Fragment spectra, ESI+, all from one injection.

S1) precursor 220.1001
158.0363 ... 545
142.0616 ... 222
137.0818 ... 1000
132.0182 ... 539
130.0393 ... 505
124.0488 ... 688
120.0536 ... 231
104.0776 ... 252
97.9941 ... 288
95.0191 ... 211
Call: Formula: undetermined. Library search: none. Retention time: 34 s.

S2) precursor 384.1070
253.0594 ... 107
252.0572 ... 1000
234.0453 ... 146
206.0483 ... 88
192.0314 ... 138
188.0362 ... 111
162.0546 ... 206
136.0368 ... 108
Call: Formula: undetermined. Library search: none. Retention time: 37 s.

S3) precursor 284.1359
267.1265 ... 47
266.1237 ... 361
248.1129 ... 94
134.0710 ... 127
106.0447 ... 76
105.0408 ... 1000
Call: Losses from the precursor: H2O to 266.1237. Formula candidates: C11H18N5O4+ (score 0.86, explains 64%). If right, neutral C11H17N5O4, [M+H]+. If C11H18N5O4+: fragment formulas: 266.1237 C11H16N5O3+, 248.1129 C11H14N5O2+, 134.0710 C7H8N3+. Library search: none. Retention time: 38 s.

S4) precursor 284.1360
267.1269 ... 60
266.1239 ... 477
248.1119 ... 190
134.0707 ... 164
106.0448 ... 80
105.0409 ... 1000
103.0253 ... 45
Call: Losses from the precursor: H2O to 266.1239. Formula candidates: C11H18N5O4+ (score 0.82, explains 51%). If right, neutral C11H17N5O4, [M+H]+. If C11H18N5O4+: assigned ions: 266.1239 C11H16N5O3+, 134.0707 C7H8N3+. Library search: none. Retention time: 45 s.

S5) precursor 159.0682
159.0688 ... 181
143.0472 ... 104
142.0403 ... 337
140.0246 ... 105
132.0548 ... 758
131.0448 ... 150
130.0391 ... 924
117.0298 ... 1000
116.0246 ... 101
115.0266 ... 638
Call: Losses from the precursor: NH3 to 142.0403. Formula: undetermined. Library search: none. Retention time: 51 s.

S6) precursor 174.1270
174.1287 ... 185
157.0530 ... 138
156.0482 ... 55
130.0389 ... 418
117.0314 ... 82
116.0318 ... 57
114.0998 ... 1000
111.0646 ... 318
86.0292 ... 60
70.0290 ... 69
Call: Best ion formula, uncertain: C12H16N+. A better scan would help confirm this. Much of the strong signal is not assigned to this ion. Retention time: 52 s.

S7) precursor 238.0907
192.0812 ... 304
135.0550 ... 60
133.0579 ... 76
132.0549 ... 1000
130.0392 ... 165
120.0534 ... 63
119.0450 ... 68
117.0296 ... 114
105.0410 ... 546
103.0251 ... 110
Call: Formula: undetermined. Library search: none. Retention time: 58 s.

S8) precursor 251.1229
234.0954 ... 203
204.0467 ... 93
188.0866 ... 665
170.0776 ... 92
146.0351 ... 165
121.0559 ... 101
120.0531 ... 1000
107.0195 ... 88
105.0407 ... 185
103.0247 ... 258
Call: Losses from the precursor: NH3 to 234.0954. Formula: undetermined. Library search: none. Retention time: 65 s.

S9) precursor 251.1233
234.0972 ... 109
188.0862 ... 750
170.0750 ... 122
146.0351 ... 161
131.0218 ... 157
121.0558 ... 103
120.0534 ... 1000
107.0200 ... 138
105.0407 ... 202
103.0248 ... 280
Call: Losses from the precursor: NH3 to 234.0972. Formula: undetermined. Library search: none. Retention time: 73 s.

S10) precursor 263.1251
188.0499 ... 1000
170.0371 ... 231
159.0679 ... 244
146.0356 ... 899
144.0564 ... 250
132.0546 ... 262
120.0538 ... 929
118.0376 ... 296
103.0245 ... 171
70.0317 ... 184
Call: Formula: undetermined. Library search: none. Retention time: 76 s.

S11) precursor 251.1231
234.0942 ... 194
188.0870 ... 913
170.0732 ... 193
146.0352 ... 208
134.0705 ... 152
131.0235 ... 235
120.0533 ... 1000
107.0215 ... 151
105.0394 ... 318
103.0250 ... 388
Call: Small ions: 134.0705 C7H8N3+. Formula: undetermined. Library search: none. Retention time: 77 s.

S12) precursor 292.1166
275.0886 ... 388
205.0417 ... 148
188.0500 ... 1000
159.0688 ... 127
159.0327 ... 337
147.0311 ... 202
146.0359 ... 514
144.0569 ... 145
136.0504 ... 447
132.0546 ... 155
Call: Losses from the precursor: NH3 to 275.0886. Formula: undetermined. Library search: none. Retention time: 78 s.

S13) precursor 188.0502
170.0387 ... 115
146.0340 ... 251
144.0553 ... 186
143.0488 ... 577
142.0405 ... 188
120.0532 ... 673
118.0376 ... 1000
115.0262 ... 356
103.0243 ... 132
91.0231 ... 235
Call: Losses from the precursor: H2O to 170.0387. Formula: undetermined. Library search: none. Retention time: 80 s.

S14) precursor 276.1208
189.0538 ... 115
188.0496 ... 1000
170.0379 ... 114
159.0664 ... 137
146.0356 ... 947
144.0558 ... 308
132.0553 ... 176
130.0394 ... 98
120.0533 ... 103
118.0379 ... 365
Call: Small ions: 132.0553 C7H6N3+, 130.0394 C7H4N3+. Formula: undetermined. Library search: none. Retention time: 103 s.

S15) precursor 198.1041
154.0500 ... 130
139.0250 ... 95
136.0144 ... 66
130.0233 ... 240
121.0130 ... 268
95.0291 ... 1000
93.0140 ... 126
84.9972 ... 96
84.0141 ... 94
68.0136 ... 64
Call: Formula: undetermined. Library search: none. Retention time: 105 s.

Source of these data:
Organism: Chlorophyllum rachodes
MS platform: impact HD
Sample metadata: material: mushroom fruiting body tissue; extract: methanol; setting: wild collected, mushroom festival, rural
Title: Mount Pisgah Mushrooms 2019 Samples
Keywords: Mushrooms, Mount Pisgah
Repository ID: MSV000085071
